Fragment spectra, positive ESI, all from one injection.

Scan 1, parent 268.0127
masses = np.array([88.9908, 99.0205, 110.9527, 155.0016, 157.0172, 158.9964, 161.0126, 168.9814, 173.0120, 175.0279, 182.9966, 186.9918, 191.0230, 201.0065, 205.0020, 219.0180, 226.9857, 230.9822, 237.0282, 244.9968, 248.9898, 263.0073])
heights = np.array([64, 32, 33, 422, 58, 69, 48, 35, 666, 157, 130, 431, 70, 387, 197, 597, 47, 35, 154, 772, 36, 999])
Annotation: Likely metal adduct ion. Estimated probability 0.83. Eluted at 0.7 min.

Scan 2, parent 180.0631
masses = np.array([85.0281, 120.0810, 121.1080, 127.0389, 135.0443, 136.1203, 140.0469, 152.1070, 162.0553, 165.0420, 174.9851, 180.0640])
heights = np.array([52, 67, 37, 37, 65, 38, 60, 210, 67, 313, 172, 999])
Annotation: The ion is C7H11NNaO3+. This ion alone may not settle the call. Eluted at 0.6 min.

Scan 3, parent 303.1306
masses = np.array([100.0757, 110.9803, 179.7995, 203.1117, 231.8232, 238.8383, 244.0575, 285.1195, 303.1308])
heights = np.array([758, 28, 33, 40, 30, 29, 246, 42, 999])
ion = ["C5H10NO+", "", "", "", "", "", "C11H11NNaO4+", "", "C14H20N2NaO4+ precursor"]
Annotation: Tentative composition C14H20N2NaO4+. This scan alone may not settle the call. Estimated probability 0.78. Eluted at 0.6 min.

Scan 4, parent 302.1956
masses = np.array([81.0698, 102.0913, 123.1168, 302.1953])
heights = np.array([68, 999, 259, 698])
ion = ["C6H9+", "C5H12NO+", "C9H15+", "C15H28NO5+ precursor"]
Annotation: Tentatively CC1(C)CC(OC(=O)CCC(=O)O)CC(C)(C)N1CCO (C15H27NO5, [M+H]+). Estimated probability 0.65. Eluted at 0.8 min.
Candidates for C15H27NO5 [M+H]+, with the chance of each: CC1(C)CC(OC(=O)CCC(=O)O)CC(C)(C)N1CCO, p=0.65 | CC1(C)CC(O)CC(C)(C)N1CCOC(=O)CCC(=O)O, p=0.05 | CCON1C(C)(C)CC(OC(=O)CCC(=O)O)CC1(C)C, p=0.04 | CC(O)N1C(C)(C)CC(OC(=O)CCC(=O)O)CC1(C)C, p=0.03 | not listed, p=0.23

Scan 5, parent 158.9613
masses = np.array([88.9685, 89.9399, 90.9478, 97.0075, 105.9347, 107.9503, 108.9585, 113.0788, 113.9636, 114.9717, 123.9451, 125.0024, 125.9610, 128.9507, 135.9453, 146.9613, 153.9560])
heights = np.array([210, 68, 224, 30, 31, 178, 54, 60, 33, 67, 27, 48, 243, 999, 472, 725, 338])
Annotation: Likely inorganic or metal-containing ion. Estimated probability 0.80. Eluted at 0.7 min.

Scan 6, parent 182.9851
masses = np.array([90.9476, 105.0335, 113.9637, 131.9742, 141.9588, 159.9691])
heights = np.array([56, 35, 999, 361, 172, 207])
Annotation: Likely inorganic or metal-containing ion. Estimated probability 0.80. Eluted at 0.9 min.

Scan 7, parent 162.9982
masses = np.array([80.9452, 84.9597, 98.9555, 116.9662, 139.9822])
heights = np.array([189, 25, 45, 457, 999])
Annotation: Likely inorganic or metal-containing ion. Estimated probability 0.80. Eluted at 0.6 min.

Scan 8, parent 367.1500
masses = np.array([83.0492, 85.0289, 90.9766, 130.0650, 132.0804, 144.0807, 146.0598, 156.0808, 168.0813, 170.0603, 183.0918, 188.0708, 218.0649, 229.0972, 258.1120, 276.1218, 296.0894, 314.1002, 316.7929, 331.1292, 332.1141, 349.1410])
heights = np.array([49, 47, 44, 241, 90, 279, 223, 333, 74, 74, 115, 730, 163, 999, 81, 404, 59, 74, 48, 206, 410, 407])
ion = ["C5H7O+", "C4H5O2+", "", "C9H8N+", "C9H10N+", "C10H10N+", "C9H8NO+", "C11H10N+", "C12H10N+", "C11H8NO+", "C12H11N2+", "C11H10NO2+", "C8H12NO6+", "C13H13N2O2+", "C15H16NO3+", "C15H18NO4+", "", "", "", "C17H19N2O5+", "C17H18NO6+", "C17H21N2O6+"]
Annotation: Likely 1-beta-D-Glucopyranosyl-L-tryptophan, NC(Cc1cn(C2OC(CO)C(O)C(O)C2O)c2ccccc12)C(=O)O or a close isomer (C17H22N2O7, [M+H]+). Estimated probability 0.86. Eluted at 0.9 min.
Candidates for C17H22N2O7 [M+H]+, with the chance of each: Tryptophan 2-C-mannoside, NC(Cc1c(C2OC(CO)C(O)C(O)C2O)[nH]c2ccccc12)C(=O)O, p=0.30 | 1-beta-D-Glucopyranosyl-L-tryptophan, NC(Cc1cn(C2OC(CO)C(O)C(O)C2O)c2ccccc12)C(=O)O, p=0.22 | O=C(O)C1Cc2c([nH]c3ccccc23)C(C(O)C(O)C(O)C(O)CO)N1, p=0.03 | not listed, p=0.45

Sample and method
Source: Zea mays
Mass spectrometer: Q-Exactive
Study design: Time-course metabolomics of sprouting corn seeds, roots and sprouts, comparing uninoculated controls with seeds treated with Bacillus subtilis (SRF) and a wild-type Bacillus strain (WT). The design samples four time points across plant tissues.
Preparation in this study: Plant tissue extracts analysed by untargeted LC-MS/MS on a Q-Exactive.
Treatment: uninoculated control
Time: time point T3
Material: root
Project: Corn Time Laps II
Repository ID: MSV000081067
